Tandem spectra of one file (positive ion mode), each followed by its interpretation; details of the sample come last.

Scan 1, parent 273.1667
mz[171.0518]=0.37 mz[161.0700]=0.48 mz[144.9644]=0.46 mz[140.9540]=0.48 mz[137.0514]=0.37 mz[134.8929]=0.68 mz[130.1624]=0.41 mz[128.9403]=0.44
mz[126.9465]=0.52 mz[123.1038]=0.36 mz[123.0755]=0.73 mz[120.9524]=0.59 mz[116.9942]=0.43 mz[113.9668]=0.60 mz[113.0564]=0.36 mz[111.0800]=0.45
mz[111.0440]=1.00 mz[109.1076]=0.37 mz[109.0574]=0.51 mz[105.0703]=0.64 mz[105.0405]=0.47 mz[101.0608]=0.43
Small ions: 105.0703 C8H9+. Elutes at 4.5 min.

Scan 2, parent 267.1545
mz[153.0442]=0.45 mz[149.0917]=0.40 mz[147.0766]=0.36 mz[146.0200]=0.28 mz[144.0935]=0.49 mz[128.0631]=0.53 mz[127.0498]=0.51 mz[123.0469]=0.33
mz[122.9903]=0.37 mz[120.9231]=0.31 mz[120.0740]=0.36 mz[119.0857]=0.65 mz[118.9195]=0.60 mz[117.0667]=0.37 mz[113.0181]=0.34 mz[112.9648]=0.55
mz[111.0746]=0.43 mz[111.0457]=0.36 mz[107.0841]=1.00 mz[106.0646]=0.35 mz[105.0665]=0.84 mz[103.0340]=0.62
Small ions: 147.0766 C5H11N2O3+, 119.0857 C9H11+. Elutes at 4.5 min.

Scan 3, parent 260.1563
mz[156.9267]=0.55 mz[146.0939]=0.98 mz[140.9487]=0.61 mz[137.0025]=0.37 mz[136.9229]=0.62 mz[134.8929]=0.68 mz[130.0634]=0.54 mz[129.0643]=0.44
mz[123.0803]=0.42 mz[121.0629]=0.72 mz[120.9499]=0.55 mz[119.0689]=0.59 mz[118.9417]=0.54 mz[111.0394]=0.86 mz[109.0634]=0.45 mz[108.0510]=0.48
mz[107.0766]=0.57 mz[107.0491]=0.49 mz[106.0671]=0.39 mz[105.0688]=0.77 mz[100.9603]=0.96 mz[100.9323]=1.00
No annotation. Elutes at 4.6 min.

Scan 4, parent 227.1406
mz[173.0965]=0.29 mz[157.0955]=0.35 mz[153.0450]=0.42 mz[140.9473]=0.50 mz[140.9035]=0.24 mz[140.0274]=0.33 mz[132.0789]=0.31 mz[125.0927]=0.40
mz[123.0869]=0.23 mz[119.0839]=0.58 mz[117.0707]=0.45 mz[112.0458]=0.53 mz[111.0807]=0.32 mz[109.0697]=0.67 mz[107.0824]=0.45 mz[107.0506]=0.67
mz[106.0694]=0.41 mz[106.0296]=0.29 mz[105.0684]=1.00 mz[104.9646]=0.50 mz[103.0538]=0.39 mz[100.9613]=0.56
Small ions: 111.0807 C7H11O+. Elutes at 4.7 min.

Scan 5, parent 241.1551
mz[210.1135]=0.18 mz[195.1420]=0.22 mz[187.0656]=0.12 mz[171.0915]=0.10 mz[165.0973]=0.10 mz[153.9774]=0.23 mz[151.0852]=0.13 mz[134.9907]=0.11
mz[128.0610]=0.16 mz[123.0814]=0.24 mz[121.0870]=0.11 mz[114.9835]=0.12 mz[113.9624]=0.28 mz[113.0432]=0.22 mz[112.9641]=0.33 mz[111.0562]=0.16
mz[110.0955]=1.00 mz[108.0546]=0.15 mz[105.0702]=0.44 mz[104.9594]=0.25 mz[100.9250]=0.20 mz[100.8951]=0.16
Tentative composition C12H21N2O3+. A better scan would help confirm this. Elutes at 4.7 min.

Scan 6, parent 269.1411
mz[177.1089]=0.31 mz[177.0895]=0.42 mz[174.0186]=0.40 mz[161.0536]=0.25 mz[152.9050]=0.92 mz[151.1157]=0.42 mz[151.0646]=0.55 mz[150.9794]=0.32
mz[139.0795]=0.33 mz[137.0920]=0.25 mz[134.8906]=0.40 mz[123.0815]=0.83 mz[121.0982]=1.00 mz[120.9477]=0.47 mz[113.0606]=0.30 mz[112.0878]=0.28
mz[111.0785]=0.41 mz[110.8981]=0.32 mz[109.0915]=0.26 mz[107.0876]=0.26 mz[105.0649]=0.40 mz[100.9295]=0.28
Precursor loses C6H10O5 to 107.0876. Elutes at 4.7 min.

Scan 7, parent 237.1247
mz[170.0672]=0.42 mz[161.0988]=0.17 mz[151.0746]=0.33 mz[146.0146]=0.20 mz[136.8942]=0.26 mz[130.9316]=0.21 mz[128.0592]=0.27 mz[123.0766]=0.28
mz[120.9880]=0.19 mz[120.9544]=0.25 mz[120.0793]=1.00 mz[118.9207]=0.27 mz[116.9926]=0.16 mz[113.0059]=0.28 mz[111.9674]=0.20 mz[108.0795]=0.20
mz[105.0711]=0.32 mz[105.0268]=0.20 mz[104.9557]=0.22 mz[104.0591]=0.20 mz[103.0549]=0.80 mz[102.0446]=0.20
No annotation. Elutes at 4.8 min.

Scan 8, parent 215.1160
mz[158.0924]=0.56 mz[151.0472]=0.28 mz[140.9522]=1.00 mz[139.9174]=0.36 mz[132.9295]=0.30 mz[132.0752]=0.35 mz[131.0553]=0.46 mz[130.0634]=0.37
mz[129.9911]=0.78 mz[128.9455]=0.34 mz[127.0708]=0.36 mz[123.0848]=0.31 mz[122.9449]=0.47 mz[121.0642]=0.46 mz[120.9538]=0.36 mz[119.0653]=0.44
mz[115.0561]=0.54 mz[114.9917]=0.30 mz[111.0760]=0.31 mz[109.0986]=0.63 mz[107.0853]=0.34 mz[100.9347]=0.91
Small ions: 107.0853 C8H11+. Elutes at 4.8 min.

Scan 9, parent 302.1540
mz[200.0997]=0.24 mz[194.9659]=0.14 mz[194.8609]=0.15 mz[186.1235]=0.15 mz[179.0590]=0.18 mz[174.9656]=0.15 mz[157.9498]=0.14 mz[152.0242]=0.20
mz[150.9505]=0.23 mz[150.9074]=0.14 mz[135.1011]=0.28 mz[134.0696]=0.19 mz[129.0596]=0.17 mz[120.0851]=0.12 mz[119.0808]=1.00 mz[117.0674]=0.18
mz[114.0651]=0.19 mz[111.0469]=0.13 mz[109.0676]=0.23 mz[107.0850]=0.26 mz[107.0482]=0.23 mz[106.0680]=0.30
No annotation. Elutes at 4.8 min.

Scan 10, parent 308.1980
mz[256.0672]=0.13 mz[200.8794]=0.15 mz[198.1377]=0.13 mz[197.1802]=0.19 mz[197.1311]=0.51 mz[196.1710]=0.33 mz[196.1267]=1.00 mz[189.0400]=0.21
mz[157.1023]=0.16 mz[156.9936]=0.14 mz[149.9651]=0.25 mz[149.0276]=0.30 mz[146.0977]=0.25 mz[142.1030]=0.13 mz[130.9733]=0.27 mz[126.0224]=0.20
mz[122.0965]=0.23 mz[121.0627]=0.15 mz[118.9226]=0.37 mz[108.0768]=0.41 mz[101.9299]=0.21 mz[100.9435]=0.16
Small ions: 122.0965 C8H12N+. Elutes at 4.8 min.

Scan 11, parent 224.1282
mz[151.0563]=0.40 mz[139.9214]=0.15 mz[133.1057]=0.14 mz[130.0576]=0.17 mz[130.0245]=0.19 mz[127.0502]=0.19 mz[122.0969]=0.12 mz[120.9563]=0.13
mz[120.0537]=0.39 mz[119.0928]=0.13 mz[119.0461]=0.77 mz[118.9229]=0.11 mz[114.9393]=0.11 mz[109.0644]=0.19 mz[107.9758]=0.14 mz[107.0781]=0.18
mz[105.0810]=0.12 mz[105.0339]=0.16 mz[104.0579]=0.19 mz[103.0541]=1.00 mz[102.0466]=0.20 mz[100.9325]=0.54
Tentative composition C12H18NO3+. Some main peaks are unassigned, so the spectrum may be mixed. Elutes at 4.8 min.

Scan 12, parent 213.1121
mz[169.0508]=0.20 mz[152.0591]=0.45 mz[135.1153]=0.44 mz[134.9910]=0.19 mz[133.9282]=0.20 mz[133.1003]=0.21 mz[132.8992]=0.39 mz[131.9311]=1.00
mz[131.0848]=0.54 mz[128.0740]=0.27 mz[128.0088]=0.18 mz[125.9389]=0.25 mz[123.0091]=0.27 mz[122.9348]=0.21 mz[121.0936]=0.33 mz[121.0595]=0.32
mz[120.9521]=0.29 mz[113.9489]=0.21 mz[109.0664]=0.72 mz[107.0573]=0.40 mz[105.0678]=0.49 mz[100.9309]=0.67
Small ions: 169.0508 C9H5N4+. Elutes at 4.9 min.

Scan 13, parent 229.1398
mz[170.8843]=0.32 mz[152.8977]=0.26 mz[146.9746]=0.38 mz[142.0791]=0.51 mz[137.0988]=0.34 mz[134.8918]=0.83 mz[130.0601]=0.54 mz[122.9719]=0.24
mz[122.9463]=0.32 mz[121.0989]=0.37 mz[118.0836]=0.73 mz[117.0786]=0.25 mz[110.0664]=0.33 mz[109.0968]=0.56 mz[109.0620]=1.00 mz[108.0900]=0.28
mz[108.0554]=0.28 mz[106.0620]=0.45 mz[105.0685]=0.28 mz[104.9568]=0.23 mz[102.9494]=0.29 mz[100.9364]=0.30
Small ions: 108.0554 C5H6N3+. Elutes at 5.0 min.

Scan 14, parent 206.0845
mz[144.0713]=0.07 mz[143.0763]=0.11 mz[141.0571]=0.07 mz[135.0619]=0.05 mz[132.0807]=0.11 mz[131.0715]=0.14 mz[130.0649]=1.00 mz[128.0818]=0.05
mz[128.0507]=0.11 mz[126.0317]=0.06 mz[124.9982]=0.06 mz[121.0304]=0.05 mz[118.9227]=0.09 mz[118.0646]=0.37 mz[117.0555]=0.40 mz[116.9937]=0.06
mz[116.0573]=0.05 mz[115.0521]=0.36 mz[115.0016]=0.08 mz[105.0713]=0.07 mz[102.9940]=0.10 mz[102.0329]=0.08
Small ions: 128.0818 C5H10N3O+. Elutes at 5.0 min.

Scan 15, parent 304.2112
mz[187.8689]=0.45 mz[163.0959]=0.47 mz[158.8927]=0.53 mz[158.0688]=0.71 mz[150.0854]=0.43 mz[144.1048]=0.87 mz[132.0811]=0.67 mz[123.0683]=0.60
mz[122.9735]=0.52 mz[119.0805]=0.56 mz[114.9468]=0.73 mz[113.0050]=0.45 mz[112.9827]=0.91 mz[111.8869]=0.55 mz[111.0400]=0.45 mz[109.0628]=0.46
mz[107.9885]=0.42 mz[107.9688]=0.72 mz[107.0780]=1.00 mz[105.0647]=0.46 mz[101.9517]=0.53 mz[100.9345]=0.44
Small ions: 132.0811 C9H10N+. Elutes at 5.1 min.

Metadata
Listed for the study as a whole: rat, mouse
Mass spectrometer: 6530 QTOF/MS
Preparation in this study: Plasma samples from orally dosed animals analysed by LC-MS/MS on an Agilent 6530 QTOF.
Sample: time: 2 h; material: plasma
Data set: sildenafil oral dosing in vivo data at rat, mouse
